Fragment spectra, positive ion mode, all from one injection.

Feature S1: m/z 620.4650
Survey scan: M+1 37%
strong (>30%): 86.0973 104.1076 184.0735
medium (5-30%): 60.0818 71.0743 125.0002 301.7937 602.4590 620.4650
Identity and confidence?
C33H67NO7P+; most likely C33H66NO7P as [M+H]+. No structure assigned. Likely class: Glycerophospholipids. RT = 234 s Collision energy 40.
Fragment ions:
  60.0818 C3H10N+
  86.0973 C5H12N+
  104.1076 C5H14NO+
  125.0002 C2H6O4P+
  184.0735 C5H15NO4P+
  602.4590 C33H65NO6P+ loss of H2O
  620.4650 C33H67NO7P+ precursor

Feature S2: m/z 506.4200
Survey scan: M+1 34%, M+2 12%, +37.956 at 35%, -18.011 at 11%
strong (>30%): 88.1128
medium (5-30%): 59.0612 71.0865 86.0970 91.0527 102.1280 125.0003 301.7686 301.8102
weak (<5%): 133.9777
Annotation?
Tentative formulas, best first: C31H56NO4+ (score 0.76, explains 44%). Under C31H56NO4+: assigned ions: 102.1280 C6H16N+, 88.1128 C5H14N+, 86.0970 C5H12N+, 71.0865 C5H11+. RT = 234 s Collision energy 40.

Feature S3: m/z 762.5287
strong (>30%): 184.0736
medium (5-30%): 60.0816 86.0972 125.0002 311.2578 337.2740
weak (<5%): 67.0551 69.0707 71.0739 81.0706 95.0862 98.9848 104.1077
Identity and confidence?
Probably PS 34:1, C40H76NO10P, as [M+H]+. The spectrum may be mixed. RT = 239 s Collision energy 40.
Fragment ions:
  60.0816 C3H10N+
  86.0972 C5H12N+
  125.0002 C2H6O4P+
  184.0736 C5H15NO4P+

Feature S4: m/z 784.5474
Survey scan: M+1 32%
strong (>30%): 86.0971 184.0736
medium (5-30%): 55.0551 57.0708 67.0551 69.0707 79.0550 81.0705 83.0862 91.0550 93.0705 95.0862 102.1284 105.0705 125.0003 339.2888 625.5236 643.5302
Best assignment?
Tentative composition C43H79NO9P+. Likely class: Glycerophospholipids. RT = 239 s Collision energy 40.
Fragment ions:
  55.0551 C4H7+
  57.0708 C4H9+
  67.0551 C5H7+
  69.0707 C5H9+
  79.0550 C6H7+
  81.0705 C6H9+
  83.0862 C6H11+
  86.0971 C5H12N+
  91.0550 C7H7+
  93.0705 C7H9+
  95.0862 C7H11+
  102.1284 C6H16N+
  105.0705 C8H9+
  125.0003 C2H6O4P+
  184.0736 C5H15NO4P+
  625.5236 C41H69O4+

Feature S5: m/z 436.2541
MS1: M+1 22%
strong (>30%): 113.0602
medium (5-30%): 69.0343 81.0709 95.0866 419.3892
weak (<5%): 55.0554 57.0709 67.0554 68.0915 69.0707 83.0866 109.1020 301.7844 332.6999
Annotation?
C20H38NO9+; most likely C20H34O9 as [M+NH4]+. No structure assigned. Likely class: Carboxylic acids and derivatives. RT = 235 s Collision energy 40.
Candidates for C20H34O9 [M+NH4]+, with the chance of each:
  C=C(C)C(=O)OCCOCCOCCOCCOCCOCCOC(=O)C(=C)C, p=55%
  not listed, p=45%
Fragment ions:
  67.0554 C5H7+
  69.0343 C4H5O+
  81.0709 C6H9+
  95.0866 C7H11+
  113.0602 C6H9O2+

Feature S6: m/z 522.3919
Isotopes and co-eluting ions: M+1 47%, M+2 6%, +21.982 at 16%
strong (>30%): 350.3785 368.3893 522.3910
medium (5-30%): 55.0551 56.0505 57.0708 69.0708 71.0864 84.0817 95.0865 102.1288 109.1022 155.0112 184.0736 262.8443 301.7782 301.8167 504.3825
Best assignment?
By mass alone: 109.1022 C8H13+, 102.1288 C6H16N+, 95.0865 C7H11+, 84.0817 C5H10N+, 71.0864 C5H11+. Commonly read as 84.0817 (lysine or pipecolate immonium), though other structures fit. RT = 234 s Collision energy 40.

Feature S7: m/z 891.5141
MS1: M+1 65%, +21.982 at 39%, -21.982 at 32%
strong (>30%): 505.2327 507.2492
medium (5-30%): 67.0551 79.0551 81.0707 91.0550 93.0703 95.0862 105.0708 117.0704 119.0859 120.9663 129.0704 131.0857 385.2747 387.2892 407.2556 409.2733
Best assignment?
Tentative composition C50H77NaO10P+. RT = 238 s Collision energy 40.

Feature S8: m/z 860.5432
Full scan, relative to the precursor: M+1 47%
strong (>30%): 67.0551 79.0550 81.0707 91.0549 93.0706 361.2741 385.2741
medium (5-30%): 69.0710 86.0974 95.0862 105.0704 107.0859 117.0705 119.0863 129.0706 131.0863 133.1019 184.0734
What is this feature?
Ion formula C48H79NO10P+; adduct and structure open. Likely class: Glycerophospholipids. RT = 233 s Collision energy 40.
Fragment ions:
  67.0551 C5H7+
  69.0710 C5H9+
  79.0550 C6H7+
  81.0707 C6H9+
  86.0974 C5H12N+
  91.0549 C7H7+
  93.0706 C7H9+
  95.0862 C7H11+
  105.0704 C8H9+
  107.0859 C8H11+
  117.0705 C9H9+
  119.0863 C9H11+
  129.0706 C10H9+
  131.0863 C10H11+
  133.1019 C10H13+
  184.0734 C9H12O4+•
  385.2741 C18H42O6P+

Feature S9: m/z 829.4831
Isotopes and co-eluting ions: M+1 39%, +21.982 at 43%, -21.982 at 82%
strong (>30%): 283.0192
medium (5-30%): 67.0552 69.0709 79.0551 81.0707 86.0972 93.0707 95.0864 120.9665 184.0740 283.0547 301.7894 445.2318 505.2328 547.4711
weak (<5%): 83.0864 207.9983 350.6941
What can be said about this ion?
By mass alone: 95.0864 C7H11+, 93.0707 C7H9+, 86.0972 C5H12N+, 81.0707 C6H9+, 79.0551 C6H7+. RT = 237 s Collision energy 40.

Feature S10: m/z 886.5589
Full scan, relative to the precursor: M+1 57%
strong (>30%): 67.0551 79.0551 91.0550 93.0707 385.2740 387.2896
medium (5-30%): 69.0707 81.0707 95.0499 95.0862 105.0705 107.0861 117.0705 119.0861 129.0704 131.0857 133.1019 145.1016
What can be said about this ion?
Ion formula C50H81NO10P+; adduct and structure open. Likely class: Glycerophospholipids. RT = 238 s Collision energy 40.
Fragment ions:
  67.0551 C5H7+
  69.0707 C5H9+
  79.0551 C6H7+
  81.0707 C6H9+
  91.0550 C7H7+
  93.0707 C7H9+
  95.0499 C6H7O+
  95.0862 C7H11+
  105.0705 C8H9+
  107.0861 C8H11+
  117.0705 C9H9+
  119.0861 C9H11+
  129.0704 C10H9+
  131.0857 C10H11+
  133.1019 C10H13+
  145.1016 C11H13+
  385.2740 C18H42O6P+

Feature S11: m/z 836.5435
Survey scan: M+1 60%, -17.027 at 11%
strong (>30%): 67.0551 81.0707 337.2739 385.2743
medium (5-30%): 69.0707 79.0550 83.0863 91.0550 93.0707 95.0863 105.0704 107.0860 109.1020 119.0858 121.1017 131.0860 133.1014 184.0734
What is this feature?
Tentative composition C46H79NO10P+. RT = 235 s Collision energy 40.
Fragment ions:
  67.0551 C5H7+
  69.0707 C5H9+
  79.0550 C6H7+
  81.0707 C6H9+
  83.0863 C6H11+
  91.0550 C7H7+
  93.0707 C7H9+
  95.0863 C7H11+
  105.0704 C8H9+
  107.0860 C8H11+
  109.1020 C8H13+
  119.0858 C9H11+
  121.1017 C9H13+
  131.0860 C10H11+
  133.1014 C10H13+
  184.0734 C9H12O4+•
  385.2743 C18H42O6P+

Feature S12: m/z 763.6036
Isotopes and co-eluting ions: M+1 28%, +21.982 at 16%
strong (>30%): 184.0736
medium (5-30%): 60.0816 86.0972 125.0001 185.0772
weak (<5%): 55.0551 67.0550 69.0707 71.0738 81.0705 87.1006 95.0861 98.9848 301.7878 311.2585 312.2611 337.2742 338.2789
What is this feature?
Probably PC 34:0, C42H84NO8P, as [M+H]+. The selected precursor is its M+1 isotope peak. RT = 237 s Collision energy 40.

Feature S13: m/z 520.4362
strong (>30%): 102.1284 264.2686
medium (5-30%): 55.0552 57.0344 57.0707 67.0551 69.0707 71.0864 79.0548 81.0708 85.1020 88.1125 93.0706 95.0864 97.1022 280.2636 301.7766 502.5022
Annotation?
By mass alone: 102.1284 C6H16N+, 97.1022 C7H13+, 95.0864 C7H11+, 93.0706 C7H9+, 88.1125 C5H14N+, 85.1020 C6H13+, 81.0708 C6H9+, 79.0548 C6H7+, 71.0864 C5H11+, 69.0707 C5H9+, 67.0551 C5H7+, 57.0707 C4H9+. The spectrum may be mixed. RT = 233 s Collision energy 40.

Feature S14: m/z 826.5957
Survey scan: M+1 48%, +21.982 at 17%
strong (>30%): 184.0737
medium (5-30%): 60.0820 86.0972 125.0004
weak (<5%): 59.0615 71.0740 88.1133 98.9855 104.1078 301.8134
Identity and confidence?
C46H85NO9P+; most likely C46H84NO9P as [M+H]+. No structure assigned. Likely class: Glycerophospholipids. RT = 235 s Collision energy 40.
Fragment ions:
  60.0820 C3H10N+
  86.0972 C5H12N+
  125.0004 C2H6O4P+
  184.0737 C5H15NO4P+

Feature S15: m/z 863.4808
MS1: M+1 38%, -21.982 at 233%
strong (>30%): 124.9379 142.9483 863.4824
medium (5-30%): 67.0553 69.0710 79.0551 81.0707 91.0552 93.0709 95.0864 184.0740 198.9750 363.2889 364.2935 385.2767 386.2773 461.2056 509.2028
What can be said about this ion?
By mass alone: 95.0864 C7H11+, 93.0709 C7H9+, 91.0552 C7H7+, 81.0707 C6H9+, 79.0551 C6H7+. RT = 233 s Collision energy 40.

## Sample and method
Organism: Homo sapiens
MS platform: Thermo Q Exactive HF hybrid Orbitrap
This injection: treatment: mock infection (DMEM only); time: 4 days; material: A549 cells; strain: A549
Project: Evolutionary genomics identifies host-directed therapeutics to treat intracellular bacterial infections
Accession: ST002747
